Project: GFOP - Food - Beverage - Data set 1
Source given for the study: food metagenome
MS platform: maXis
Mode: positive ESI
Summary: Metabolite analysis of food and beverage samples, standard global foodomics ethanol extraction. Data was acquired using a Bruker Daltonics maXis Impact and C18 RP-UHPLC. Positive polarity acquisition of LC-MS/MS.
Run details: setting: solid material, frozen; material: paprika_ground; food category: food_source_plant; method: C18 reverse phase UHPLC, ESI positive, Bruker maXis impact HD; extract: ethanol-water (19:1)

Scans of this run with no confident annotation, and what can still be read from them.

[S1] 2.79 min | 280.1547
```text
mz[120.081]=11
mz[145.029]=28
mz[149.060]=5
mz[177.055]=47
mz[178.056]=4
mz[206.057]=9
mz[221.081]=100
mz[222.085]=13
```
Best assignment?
[M]+ of C15H22NO4, probably Feruloylcholine, COc1cc(C=CC(=O)OCC[N+](C)(C)C)ccc1O. (p = 0.77).
Peaks:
- m/z 221.081 C12H13O4+ (*CCOC(=O)C=Cc1ccc(O)c(OC)c1)
- m/z 177.055 C10H9O3+ feruloyl acylium
- m/z 149.060 C9H9O2+ (*C=Cc1ccc(O)c(OC)c1)
- m/z 145.029 C9H5O2+
- m/z 120.081 C8H10N+
Chance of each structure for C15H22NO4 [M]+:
- Feruloylcholine, COc1cc(C=CC(=O)OCC[N+](C)(C)C)ccc1O (77%)
- COc1ccc(C=CC(=O)OCC[N+](C)(C)C)cc1O (5%)
- none of these (18%)

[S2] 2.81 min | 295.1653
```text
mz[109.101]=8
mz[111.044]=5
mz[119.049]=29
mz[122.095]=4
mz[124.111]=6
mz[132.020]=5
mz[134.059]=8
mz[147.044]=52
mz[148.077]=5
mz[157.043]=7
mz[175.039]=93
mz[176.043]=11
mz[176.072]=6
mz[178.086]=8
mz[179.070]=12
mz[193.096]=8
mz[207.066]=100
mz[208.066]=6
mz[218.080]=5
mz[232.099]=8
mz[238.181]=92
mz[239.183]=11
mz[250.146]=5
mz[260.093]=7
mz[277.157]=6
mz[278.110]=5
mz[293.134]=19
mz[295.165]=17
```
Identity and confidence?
Tentative composition C15H23N2O4+. Much of the strong signal is not assigned to this ion.

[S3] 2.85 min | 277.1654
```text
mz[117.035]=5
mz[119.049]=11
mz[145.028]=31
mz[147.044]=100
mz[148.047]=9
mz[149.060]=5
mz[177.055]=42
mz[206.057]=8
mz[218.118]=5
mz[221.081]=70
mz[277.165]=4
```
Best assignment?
Tentatively Coumaroyl agmatine, NC(N)=NCCCCNC(=O)C=Cc1ccc(O)cc1 (C14H20N4O2, [M+H]+). Class: Cinnamic acids and derivatives. This scan alone may not settle the call. (p = 0.62).
Peaks:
- m/z 277.165 C14H21N4O2+ precursor
- m/z 218.118 C13H16NO2+ loss of CH5N3
- m/z 149.060 C9H9O2+
- m/z 147.044 C9H7O2+
- m/z 145.028 C9H5O2+
- m/z 119.049 C8H7O+
- m/z 117.035 C8H5O+
Chance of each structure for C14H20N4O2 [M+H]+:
- Coumaroyl agmatine, NC(N)=NCCCCNC(=O)C=Cc1ccc(O)cc1 (62%)
- none of these (38%)

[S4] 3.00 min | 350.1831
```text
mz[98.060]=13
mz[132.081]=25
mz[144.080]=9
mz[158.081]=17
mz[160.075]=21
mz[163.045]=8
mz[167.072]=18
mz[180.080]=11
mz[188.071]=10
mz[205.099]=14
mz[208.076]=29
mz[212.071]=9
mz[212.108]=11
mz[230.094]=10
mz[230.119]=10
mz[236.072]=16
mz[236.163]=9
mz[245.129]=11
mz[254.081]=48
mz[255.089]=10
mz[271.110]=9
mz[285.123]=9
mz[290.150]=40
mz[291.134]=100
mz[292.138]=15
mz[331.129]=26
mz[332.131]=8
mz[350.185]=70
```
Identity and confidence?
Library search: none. No confident formula. Small ions: 158.081 C7H12NO3+, 132.081 C9H10N+, 98.060 C5H8NO+.

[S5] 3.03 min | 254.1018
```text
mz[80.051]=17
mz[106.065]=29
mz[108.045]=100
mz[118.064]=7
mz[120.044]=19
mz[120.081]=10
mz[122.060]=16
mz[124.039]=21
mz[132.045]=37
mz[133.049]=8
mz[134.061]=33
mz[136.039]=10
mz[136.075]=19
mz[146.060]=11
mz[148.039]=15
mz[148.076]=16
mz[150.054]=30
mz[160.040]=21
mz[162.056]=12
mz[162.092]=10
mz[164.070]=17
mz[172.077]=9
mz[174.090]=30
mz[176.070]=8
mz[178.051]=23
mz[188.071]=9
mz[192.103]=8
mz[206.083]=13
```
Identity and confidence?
Tentative composition C12H16NO5+. This scan alone may not settle the call. (p = 0.84).
Peaks:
- m/z 192.103 C11H14NO2+ loss of CH2O3
- m/z 188.071 C11H10NO2+ loss of CH6O3
- m/z 178.051 C9H8NO3+ loss of C3H8O2
- m/z 176.070 C10H10NO2+ loss of C2H6O3
- m/z 172.077 C11H10NO+ loss of CH6O4
- m/z 164.070 C9H10NO2+ loss of C3H6O3
- m/z 162.092 C10H12NO+ loss of C2H4O4
- m/z 160.040 C9H6NO2+ loss of C3H10O3
- m/z 150.054 C8H8NO2+
- m/z 148.076 C9H10NO+
- m/z 148.039 C8H6NO2+
- m/z 146.060 C9H8NO+
- m/z 136.075 C8H10NO+
- m/z 136.039 C7H6NO2+
- m/z 132.045 C8H6NO+
- m/z 124.039 C6H6NO2+
- m/z 122.060 C7H8NO+
- m/z 120.081 C8H10N+
- m/z 120.044 C7H6NO+
- m/z 118.064 C8H8N+
- m/z 108.045 C6H6NO+
- m/z 106.065 C7H8N+
Chance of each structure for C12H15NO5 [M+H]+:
- O=Cc1ccc2n1CC1(CC(O)C(CO)O1)OC2 (11%)
- O=Cc1ccc2n1CC1(CC(O)C(O)CO1)OC2 (8%)
- O=Cc1ccc2n1CC1(CC2)OC(O)C(CO)O1 (4%)
- none of these (77%)

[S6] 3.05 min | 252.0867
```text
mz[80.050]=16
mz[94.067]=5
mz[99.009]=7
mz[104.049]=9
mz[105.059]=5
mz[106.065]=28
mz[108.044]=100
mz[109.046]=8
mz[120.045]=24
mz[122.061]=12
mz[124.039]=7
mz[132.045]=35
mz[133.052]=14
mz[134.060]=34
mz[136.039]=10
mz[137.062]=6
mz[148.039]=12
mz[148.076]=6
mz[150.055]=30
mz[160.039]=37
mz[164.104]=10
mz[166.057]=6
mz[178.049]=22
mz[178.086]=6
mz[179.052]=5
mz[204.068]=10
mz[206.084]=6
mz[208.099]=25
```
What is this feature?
Ion C12H14NO5+, likely [M+H]+ of C12H13NO5; structure open. (p = 0.71).
Peaks:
- m/z 178.086 C10H12NO2+ loss of C2H2O3
- m/z 178.049 C9H8NO3+ loss of C3H6O2
- m/z 160.039 C9H6NO2+ loss of C3H8O3
- m/z 150.055 C8H8NO2+
- m/z 148.076 C9H10NO+
- m/z 148.039 C8H6NO2+
- m/z 136.039 C7H6NO2+
- m/z 134.060 C8H8NO+
- m/z 133.052 C8H7NO+•
- m/z 132.045 C8H6NO+
- m/z 124.039 C6H6NO2+
- m/z 120.045 C7H6NO+
- m/z 108.044 C6H6NO+
- m/z 106.065 C7H8N+
- m/z 104.049 C7H6N+
- m/z 80.050 C5H6N+
Chance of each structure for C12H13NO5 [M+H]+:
- CCOC(=O)CC1C(=O)OCc2ccc(C=O)n21 (in silico) (9%)
- CCOC(=O)C1(C)Oc2ccccc2N(O)C1=O (4%)
- none of these (87%)

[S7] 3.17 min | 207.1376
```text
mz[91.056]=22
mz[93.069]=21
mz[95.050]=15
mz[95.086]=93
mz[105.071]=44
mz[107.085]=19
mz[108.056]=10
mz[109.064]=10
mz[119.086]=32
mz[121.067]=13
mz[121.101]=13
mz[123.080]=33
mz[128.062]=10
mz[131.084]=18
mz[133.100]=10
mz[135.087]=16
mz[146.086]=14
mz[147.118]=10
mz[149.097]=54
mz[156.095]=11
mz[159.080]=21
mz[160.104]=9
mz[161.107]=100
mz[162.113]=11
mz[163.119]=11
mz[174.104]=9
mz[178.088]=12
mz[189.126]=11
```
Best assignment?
Tentative composition C13H19O2+. Another ion of the same compound would help confirm this. (p = 0.79).
Peaks:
- m/z 159.080 C11H11O+ loss of C2H8O
- m/z 149.097 C10H13O+ loss of C3H6O
- m/z 133.100 C10H13+ loss of C3H6O2
- m/z 128.062 C10H8+•
- m/z 123.080 C8H11O+ loss of C5H8O
- m/z 121.101 C9H13+ loss of C4H6O2
- m/z 119.086 C9H11+ loss of C4H8O2
- m/z 107.085 C8H11+
- m/z 105.071 C8H9+
- m/z 95.086 C7H11+
- m/z 93.069 C7H9+

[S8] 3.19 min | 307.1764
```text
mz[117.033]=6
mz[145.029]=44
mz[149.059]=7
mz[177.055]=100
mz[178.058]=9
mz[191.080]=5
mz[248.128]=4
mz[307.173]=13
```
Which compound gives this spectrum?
Tentatively Feruloyl agmatine, COc1cc(C=CC(=O)NCCCCNC(=N)N)ccc1O (C15H22N4O3, [M+H]+). (p = 0.56).
Peaks:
- m/z 248.128 C14H18NO3+ loss of CH5N3
- m/z 177.055 C10H9O3+
- m/z 149.059 C9H9O2+
- m/z 145.029 C9H5O2+
- m/z 117.033 C8H5O+
Chance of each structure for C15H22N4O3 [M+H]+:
- Feruloyl agmatine, COc1cc(C=CC(=O)NCCCCNC(=N)N)ccc1O (56%)
- none of these (44%)

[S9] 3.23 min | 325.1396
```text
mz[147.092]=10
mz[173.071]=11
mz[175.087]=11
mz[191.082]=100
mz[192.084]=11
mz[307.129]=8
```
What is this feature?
[M+H]+ of C15H20N2O6, probably Quinoxalinedione + 2Methyl +, Cc1cc2[nH]c(=O)c(=O)n(CC(O)C(O)C(O)CO)c2cc1C. Class: Diazanaphthalenes. (p = 0.78).
Peaks:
- m/z 307.129 C15H19N2O5+ loss of H2O
- m/z 191.082 C10H11N2O2+ (*n1c(=O)c(=O)[nH]c2cc(C)c(C)cc21)
- m/z 175.087 C10H11N2O+
- m/z 173.071 C10H9N2O+
- m/z 147.092 C9H11N2+
Chance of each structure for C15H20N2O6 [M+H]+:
- Quinoxalinedione + 2Methyl +, Cc1cc2[nH]c(=O)c(=O)n(CC(O)C(O)C(O)CO)c2cc1C (78%)
- Cc1cc2[nH]c(=O)c(=O)[nH]c2c(CC(O)C(O)C(O)CO)c1C (5%)
- none of these (17%)

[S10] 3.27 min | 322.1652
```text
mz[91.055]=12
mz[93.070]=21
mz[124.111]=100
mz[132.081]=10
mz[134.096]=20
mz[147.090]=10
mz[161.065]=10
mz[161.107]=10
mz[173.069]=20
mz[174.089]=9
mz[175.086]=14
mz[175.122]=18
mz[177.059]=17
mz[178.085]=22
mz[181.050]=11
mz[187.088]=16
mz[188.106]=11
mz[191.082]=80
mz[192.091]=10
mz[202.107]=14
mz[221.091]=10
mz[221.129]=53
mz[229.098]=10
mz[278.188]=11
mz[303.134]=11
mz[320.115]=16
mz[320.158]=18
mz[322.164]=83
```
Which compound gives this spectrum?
Tentative composition C17H24NO5+.

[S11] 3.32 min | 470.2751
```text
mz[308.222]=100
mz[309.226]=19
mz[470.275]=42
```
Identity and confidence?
Ion C24H40NO8+, likely [M+H]+ of C24H39NO8; structure open. (p = 0.77).
Peaks:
- m/z 470.275 C24H40NO8+ precursor
- m/z 308.222 C18H30NO3+

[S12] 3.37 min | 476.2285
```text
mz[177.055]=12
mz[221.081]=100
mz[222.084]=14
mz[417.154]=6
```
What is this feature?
Tentative composition C25H34NO8+. (p = 0.62).
Peaks:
- m/z 417.154 C22H25O8+ loss of C3H9N
- m/z 221.081 C12H13O4+
- m/z 177.055 C10H9O3+

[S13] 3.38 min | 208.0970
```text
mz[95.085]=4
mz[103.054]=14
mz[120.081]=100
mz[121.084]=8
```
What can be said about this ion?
[M+H]+ of C11H13NO3, probably N-acetylphenylalanine, CC(=O)NC(Cc1ccccc1)C(=O)O. Class: Carboxylic acids and derivatives. (p = 0.87).
Peaks:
- m/z 120.081 C8H10N+ phenylalanine immonium
- m/z 103.054 C8H7+
- m/z 95.085 C7H11+
Chance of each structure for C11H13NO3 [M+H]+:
- N-acetylphenylalanine, CC(=O)NC(Cc1ccccc1)C(=O)O (87%)
- none of these (13%)

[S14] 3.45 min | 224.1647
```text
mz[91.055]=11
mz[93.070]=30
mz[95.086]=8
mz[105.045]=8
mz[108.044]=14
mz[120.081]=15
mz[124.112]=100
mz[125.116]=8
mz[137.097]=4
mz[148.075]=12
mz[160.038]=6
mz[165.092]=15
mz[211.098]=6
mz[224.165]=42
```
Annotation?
Tentatively Tropigline, CC=C(C)C(=O)OC1CC2CCC(C1)N2C (C13H21NO2, [M+H]+). This scan alone may not settle the call. (p = 0.54).
Peaks:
- m/z 224.165 C13H22NO2+ precursor
- m/z 124.112 C8H14N+
- m/z 120.081 C8H10N+
- m/z 108.044 C6H6NO+
- m/z 95.086 C7H11+
- m/z 93.070 C7H9+
- m/z 91.055 C7H7+
Chance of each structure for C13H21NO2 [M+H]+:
- Tropigline, CC=C(C)C(=O)OC1CC2CCC(C1)N2C (54%)
- CC=C(C)C(=O)OC12CCCC(CC1)N2C (5%)
- none of these (41%)

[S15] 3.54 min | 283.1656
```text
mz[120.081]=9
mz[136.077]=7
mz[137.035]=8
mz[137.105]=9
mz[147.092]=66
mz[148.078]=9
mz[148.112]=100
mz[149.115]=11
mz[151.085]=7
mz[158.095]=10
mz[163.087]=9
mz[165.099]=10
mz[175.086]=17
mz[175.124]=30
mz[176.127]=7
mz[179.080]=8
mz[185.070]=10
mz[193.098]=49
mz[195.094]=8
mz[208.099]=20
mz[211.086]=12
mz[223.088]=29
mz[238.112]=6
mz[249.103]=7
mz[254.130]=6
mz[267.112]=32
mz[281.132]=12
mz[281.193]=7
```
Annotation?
Tentative composition C14H23N2O4+. (p = 0.53).
Peaks:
- m/z 193.098 C10H13N2O2+ loss of C4H10O2
- m/z 175.124 C11H15N2+
- m/z 163.087 C9H11N2O+
- m/z 148.112 C10H14N+
- m/z 147.092 C9H11N2+
- m/z 137.035 C6H5N2O2+
- m/z 136.077 C8H10NO+
- m/z 120.081 C8H10N+
